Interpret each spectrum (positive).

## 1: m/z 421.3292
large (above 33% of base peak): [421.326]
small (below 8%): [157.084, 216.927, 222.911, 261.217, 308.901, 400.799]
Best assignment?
Tentative composition C24H46NaO4+. This ion alone may not settle the call. RT = 8.3 min

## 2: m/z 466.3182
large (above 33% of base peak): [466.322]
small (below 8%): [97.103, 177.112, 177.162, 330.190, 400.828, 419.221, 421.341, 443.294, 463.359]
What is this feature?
Small ions: 97.103 C7H13+. Formula candidates: C26H44NO6+ 0.20. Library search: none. RT = 8.4 min

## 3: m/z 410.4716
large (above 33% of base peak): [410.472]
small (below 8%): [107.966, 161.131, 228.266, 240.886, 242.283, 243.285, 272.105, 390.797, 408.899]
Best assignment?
Tentative composition C28H60N+. RT = 8.4 min

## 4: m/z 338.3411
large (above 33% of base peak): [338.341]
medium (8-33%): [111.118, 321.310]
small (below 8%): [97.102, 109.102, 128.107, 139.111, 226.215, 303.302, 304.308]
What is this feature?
Tentative composition C22H44NO+. (p = 0.89). RT = 8.4 min.
Annotated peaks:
- m/z 338.341 C22H44NO+ precursor
- m/z 303.302 C22H39+ (H2O + NH3 lost)
- m/z 226.215 C14H28NO+
- m/z 139.111 C9H15O+
- m/z 128.107 C7H14NO+
- m/z 111.118 C8H15+
- m/z 109.102 C8H13+
- m/z 97.102 C7H13+

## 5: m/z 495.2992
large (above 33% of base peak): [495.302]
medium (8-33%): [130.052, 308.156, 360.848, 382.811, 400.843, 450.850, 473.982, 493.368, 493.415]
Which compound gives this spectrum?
Composition C29H45NaO3P+; not identified further. This ion alone may not settle the call. RT = 8.4 min

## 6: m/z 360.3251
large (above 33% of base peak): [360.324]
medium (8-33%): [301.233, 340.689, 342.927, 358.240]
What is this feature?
Tentative composition C22H43NNaO+. This ion alone may not settle the call. RT = 8.4 min

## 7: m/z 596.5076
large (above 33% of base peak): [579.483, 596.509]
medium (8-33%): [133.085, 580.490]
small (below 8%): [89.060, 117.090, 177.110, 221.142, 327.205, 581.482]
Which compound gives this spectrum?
[M+NH4]+ of C32H66O8; a weak lead is CCCCCCCCCCCCCCCCCCOCCOCCOCCOCCOCCOCCOCCO or something close to it. (p = 0.51). RT = 8.5 min.
Candidates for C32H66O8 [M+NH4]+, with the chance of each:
- CCCCCCCCCCCCCCCCCCOCCOCCOCCOCCOCCOCCOCCO 51%
- something else 49%
Annotated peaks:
- m/z 596.509 C32H70NO8+ precursor
- m/z 579.483 C32H67O8+ (NH3 lost)
- m/z 117.090 C6H13O2+

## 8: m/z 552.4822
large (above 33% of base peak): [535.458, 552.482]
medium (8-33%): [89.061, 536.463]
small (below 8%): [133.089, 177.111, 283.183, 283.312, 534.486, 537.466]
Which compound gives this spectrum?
Likely formula C30H62O7 ([M+NH4]+, ion C30H66NO7+). This scan alone may not settle the call. (p = 0.86). RT = 8.5 min.
Candidates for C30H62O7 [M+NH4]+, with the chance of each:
- CCCCCCCCCCCCCCCCCCOCCOCCOCCOCCOCCOCCO 39%
- something else 61%
Annotated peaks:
- m/z 552.482 C30H66NO7+ precursor
- m/z 535.458 C30H63O7+ (NH3 lost)

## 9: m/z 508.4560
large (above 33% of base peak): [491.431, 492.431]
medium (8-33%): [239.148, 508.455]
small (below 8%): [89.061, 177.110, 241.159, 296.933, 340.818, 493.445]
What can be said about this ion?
Composition C28H62NO6+; not identified further. This scan alone may not settle the call. (p = 0.96). RT = 8.5 min.
Annotated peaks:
- m/z 508.455 C28H62NO6+ precursor
- m/z 492.431 C27H58NO6+ (CH4 lost)
- m/z 491.431 C28H59O6+ (NH3 lost)
- m/z 239.148 C10H23O6+

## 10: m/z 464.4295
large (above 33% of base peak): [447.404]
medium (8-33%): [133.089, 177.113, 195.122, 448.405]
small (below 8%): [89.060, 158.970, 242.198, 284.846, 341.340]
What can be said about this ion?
[M+NH4]+ of C26H54O5; a weak lead is 2-[2-[2-(2-octadecoxyethoxy)ethoxy]ethoxy]ethanol, CCCCCCCCCCCCCCCCCCOCCOCCOCCOCCO or something close to it. (p = 0.60). RT = 8.6 min.
Candidates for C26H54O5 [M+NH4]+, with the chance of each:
- 2-[2-[2-(2-octadecoxyethoxy)ethoxy]ethoxy]ethanol, CCCCCCCCCCCCCCCCCCOCCOCCOCCOCCO 60%
- something else 40%
Annotated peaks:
- m/z 447.404 C26H55O5+ (NH3 lost)
- m/z 195.122 C8H19O5+

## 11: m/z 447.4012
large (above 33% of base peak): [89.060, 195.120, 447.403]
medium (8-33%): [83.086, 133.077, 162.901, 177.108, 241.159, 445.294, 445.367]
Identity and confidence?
Tentative composition C26H55O5+. This ion alone may not settle the call. Some main peaks are unassigned, so the spectrum may be mixed. RT = 8.6 min

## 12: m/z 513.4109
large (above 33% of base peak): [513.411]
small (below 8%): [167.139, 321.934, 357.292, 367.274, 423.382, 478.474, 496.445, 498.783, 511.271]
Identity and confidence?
Tentative composition C28H58NaO6+. This ion alone may not settle the call. RT = 8.6 min

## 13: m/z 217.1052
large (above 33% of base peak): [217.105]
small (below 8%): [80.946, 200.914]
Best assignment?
Likely inorganic or metal-containing ion. This scan alone may not settle the call. (p = 0.78). RT = 8.6 min

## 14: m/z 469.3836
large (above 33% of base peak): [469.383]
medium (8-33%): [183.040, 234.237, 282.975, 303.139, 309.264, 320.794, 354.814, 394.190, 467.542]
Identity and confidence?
Tentative composition C26H54NaO5+. This ion alone may not settle the call. RT = 8.6 min

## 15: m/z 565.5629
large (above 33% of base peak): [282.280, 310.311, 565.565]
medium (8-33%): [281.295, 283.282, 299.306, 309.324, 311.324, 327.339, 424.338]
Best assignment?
[M+H]+ of C36H72N2O2; a weak lead is N-[2-(hexadecanoylamino)ethyl]octadecanamide, CCCCCCCCCCCCCCCCCC(=O)NCCNC(=O)CCCCCCCCCCCCCCC or something close to it. This scan alone may not settle the call. (p = 0.68). RT = 8.7 min.
Candidates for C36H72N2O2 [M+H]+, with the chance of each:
- N-[2-(hexadecanoylamino)ethyl]octadecanamide, CCCCCCCCCCCCCCCCCC(=O)NCCNC(=O)CCCCCCCCCCCCCCC 68%
- something else 32%
Annotated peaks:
- m/z 565.565 C36H73N2O2+ precursor
- m/z 327.339 C20H43N2O+
- m/z 310.311 C20H40NO+
- m/z 309.324 C20H41N2+
- m/z 299.306 C18H39N2O+
- m/z 282.280 C18H36NO+
- m/z 281.295 C18H37N2+

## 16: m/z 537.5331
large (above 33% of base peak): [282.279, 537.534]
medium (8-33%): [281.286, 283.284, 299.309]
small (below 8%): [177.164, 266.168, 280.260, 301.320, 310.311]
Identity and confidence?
Likely formula C34H68N2O2 ([M+H]+, ion C34H69N2O2+). (p = 0.76). RT = 8.9 min.
Candidates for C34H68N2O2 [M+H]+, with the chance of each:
- N-[2-(hexadecanoylamino)ethyl]hexadecanamide, CCCCCCCCCCCCCCCC(=O)NCCNC(=O)CCCCCCCCCCCCCCC 50%
- something else 50%
Annotated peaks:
- m/z 537.534 C34H69N2O2+ precursor
- m/z 310.311 C20H40NO+
- m/z 301.320 C18H41N2O+
- m/z 299.309 C18H39N2O+
- m/z 282.279 C18H36NO+
- m/z 281.286 C19H37O+
- m/z 177.164 C13H21+

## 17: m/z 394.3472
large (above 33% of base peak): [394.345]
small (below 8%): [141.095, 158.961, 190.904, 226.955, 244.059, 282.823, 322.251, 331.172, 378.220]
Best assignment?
[M+H]+ of C28H43N; a weak lead is DODPA, CC(C)(C)CC(C)(C)c1ccc(Nc2ccc(C(C)(C)CC(C)(C)C)cc2)cc1 or something close to it. RT = 9.0 min

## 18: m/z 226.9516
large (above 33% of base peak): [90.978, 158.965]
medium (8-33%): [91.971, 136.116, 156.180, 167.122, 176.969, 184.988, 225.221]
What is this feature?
Likely salt cluster ion: C3HO4F3Na3+. This scan alone may not settle the call. (p = 0.95). RT = 9.1 min

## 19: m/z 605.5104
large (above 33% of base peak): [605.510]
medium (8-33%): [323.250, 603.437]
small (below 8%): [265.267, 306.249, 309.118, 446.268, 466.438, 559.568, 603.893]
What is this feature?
Composition C36H70NaO5+; not identified further. This ion alone may not settle the call. RT = 9.4 min

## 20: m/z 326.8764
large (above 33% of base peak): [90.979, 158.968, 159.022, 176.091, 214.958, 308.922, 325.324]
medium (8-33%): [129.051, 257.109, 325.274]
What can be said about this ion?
Likely salt cluster ion: C2H6O6Cl2Na4K+. This scan alone may not settle the call. (p = 0.94). RT = 9.7 min

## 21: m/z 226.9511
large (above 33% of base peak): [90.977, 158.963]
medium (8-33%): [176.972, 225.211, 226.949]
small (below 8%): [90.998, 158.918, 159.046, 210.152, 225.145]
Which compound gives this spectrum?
Likely salt cluster ion: C3HO4F3Na3+. This scan alone may not settle the call. (p = 0.95). RT = 9.9 min

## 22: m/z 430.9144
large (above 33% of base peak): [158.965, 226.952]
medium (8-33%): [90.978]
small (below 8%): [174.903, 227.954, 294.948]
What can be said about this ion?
Likely inorganic or metal-containing ion. (p = 0.80). RT = 9.9 min

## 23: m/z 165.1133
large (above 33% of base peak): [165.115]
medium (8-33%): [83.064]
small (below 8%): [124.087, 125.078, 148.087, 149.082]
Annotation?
Composition C8H13N4+; not identified further. (p = 0.93). RT = 10.0 min.
Annotated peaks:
- m/z 165.115 C8H13N4+ precursor
- m/z 149.082 C7H9N4+ (CH4 lost)
- m/z 148.087 C8H10N3+ (NH3 lost)
- m/z 124.087 C6H10N3+ (C2H3N lost)

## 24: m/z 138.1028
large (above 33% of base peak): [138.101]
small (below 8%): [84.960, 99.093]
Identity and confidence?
Likely formula C7H11N3 ([M+H]+, ion C7H12N3+). This scan alone may not settle the call. (p = 0.83). RT = 10.0 min.
Annotated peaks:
- m/z 138.101 C7H12N3+ precursor
- m/z 99.093 C5H11N2+ (C2HN lost)

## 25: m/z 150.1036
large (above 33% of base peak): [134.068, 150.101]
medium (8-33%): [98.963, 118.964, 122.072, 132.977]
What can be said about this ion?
Tentative composition C8H12N3+. This scan alone may not settle the call. RT = 10.0 min

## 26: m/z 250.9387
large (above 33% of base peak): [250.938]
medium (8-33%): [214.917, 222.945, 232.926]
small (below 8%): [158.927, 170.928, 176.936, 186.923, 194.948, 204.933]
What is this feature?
Likely inorganic or metal-containing ion. (p = 0.80). RT = 10.0 min

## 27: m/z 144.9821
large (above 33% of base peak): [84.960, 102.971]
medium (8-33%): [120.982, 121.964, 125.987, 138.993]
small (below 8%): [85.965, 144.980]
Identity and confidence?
Likely inorganic or metal-containing ion. (p = 0.80). RT = 10.0 min

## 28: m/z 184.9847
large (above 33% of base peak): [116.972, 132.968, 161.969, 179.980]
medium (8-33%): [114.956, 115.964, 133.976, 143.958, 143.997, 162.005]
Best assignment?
Likely inorganic or metal-containing ion. (p = 0.80). RT = 10.0 min

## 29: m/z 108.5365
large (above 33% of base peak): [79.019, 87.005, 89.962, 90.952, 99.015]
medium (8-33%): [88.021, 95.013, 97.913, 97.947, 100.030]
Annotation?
Likely inorganic or metal-containing ion. This scan alone may not settle the call. (p = 0.75). RT = 10.0 min

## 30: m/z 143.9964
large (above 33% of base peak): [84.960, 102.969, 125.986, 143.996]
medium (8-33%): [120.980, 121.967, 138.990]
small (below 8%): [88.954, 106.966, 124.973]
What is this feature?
Likely inorganic or metal-containing ion. (p = 0.80). RT = 10.0 min

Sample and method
Organism: Homo sapiens
Instrument: maXis
Run details: extract: ethanol-water 1:1; method: C18 reverse phase, ESI positive, maXis; material: facial skin swab; clinical group: healthy
Data set: Shiseido skin samples
MassIVE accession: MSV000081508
